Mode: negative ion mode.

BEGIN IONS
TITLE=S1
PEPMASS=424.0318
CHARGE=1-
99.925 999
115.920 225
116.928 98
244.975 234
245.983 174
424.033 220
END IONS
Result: Reads as inorganic or metal-containing ion. Retention 2.7 min. Energy setting: 57.

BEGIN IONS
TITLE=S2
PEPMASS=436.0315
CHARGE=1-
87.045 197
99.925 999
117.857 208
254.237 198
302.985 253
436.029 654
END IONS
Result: Reads as inorganic or metal-containing ion. Retention 2.7 min. Energy setting: 57.

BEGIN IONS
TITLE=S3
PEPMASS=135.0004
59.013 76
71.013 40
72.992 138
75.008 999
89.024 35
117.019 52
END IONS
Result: Unknown. The spectrum may be mixed. Retention 2.6 min. Energy setting: 57.

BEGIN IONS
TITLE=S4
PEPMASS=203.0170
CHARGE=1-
72.992 28
75.008 283 C2H3O3- loss of C3H5NaO4
117.018 30
135.029 999 C4H7O5- loss of CHNaO2
END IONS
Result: Tentatively Threonic acid, O=C(O)C(O)C(O)CO (C4H8O5, [M-H+HCOONa]-). This ion alone may not settle the call. Retention 2.6 min. Energy setting: 57.

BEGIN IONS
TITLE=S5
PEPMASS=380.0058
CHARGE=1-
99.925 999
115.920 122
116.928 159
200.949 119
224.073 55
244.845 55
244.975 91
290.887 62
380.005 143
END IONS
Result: Reads as inorganic or metal-containing ion. Retention 2.7 min. Energy setting: 57.

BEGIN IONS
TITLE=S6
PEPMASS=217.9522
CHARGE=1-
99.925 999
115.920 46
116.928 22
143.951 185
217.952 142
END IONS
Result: Reads as inorganic or metal-containing ion. Retention 2.6 min. Energy setting: 57.

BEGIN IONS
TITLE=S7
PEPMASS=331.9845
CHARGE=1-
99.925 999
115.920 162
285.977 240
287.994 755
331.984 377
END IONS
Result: Reads as inorganic or metal-containing ion. Retention 2.7 min. Energy setting: 57.

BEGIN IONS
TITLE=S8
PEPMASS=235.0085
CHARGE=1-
89.105 56
96.020 85 C3H2N3O- loss of C3H2NNaO4
124.015 141 C4H2N3O2- loss of C2H2NNaO3
167.021 999 C5H3N4O3- loss of CHNaO2
END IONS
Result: Tentatively Uric acid, O=c1[nH]c(=O)c2[nH]c(O)nc2[nH]1 (C5H4N4O3, [M-H+HCOONa]-). This ion alone may not settle the call. Retention 2.6 min. Energy setting: 57.

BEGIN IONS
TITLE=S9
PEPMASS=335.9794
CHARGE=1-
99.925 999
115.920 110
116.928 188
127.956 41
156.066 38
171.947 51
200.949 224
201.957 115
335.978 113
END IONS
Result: Reads as inorganic or metal-containing ion. Retention 2.6 min. Energy setting: 57.

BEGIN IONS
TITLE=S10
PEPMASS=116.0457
71.013 47
74.024 999 C2H4NO2- loss of CH2N2
99.925 712
END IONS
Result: Ion formula probably C3H6N3O2-. Retention 2.7 min. Energy setting: 57.
Ranked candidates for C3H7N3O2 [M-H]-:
- Glycocyamine, NC(N)=NCC(=O)O 0.21
- not listed 0.79

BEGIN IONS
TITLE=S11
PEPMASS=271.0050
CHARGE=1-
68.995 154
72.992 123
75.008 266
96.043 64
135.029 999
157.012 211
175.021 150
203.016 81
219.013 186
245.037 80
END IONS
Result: No confident match or formula. Retention 2.6 min. Energy setting: 57.

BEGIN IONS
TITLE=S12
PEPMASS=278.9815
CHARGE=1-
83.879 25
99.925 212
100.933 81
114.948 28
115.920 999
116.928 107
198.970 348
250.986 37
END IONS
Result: Reads as inorganic or metal-containing ion. Retention 2.7 min. Energy setting: 57.

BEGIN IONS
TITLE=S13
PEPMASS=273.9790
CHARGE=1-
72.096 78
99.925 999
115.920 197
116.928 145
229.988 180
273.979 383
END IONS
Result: Reads as inorganic or metal-containing ion. Retention 2.7 min. Energy setting: 57.

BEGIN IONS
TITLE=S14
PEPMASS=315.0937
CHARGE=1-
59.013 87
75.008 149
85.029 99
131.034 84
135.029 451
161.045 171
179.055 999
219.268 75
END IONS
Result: Losses from the precursor: C6H12O6 to 135.029. Formula candidates: C11H15N4O7- 0.19; C11H23O6S2- 0.12. Retention 2.7 min. Energy setting: 57.

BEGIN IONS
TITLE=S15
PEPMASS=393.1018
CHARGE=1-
85.029 232 C4H5O2-
179.055 300 C6H11O6-
191.055 999 C7H11O6-
363.114 185
393.101 718 C13H22NaO12- precursor
END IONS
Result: C13H22NaO12-; most likely C13H24O12 as [M+Na-2H]-. No structure assigned. This ion alone may not settle the call. Retention 2.7 min. Energy setting: 57.

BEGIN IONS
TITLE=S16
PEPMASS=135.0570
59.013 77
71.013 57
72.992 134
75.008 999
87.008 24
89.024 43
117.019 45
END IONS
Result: No annotation. The spectrum may be mixed. Retention 2.6 min. Energy setting: 57.

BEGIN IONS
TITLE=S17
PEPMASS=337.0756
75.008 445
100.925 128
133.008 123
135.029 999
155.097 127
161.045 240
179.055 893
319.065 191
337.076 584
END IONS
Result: Losses from the precursor: H2O to 319.065, C6H8O6 to 161.045. Retention 2.7 min. Energy setting: 57.

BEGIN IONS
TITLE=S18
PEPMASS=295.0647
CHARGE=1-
63.985 91
68.995 818 CF3-
112.985 999 C2F3O2- loss of C6H14O6
117.000 107
END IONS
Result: Likely Mannitol, OCC(O)C(O)C(O)C(O)CO or a close isomer (C6H14O6, [M+CF3COO]-). This ion alone may not settle the call. Retention 2.6 min. Energy setting: 57.

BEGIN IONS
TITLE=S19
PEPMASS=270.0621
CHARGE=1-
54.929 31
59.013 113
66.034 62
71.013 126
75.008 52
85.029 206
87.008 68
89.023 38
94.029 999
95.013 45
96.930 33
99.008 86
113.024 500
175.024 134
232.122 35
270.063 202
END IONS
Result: Losses from the precursor: C6H8O6 to 94.029. Retention 2.6 min. Energy setting: 57.

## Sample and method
Mass spectrometer: Thermo Q Exactive HF hybrid Orbitrap
Medium: Brain Heart Infusion
Material: bacterial growth medium
Run type: medium control
Sample metadata: chromatography: HILIC; ACQUITY UPLC BEH Amide (150 x 2.1mm,1.7um)
Data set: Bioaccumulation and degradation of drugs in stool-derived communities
